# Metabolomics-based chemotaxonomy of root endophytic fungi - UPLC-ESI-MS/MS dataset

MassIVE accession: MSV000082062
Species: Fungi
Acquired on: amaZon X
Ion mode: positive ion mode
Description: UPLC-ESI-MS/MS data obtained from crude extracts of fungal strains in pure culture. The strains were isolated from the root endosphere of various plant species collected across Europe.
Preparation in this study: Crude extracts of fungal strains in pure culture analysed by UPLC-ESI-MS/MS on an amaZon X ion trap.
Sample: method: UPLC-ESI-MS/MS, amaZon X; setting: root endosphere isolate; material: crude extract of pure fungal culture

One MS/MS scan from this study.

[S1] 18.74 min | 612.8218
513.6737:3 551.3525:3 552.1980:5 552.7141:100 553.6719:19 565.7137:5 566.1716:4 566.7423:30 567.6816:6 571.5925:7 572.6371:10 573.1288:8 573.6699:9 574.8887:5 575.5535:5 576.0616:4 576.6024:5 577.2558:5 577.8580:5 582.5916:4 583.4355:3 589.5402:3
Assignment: Reads as inorganic or metal-containing ion. Confidence 0.65.
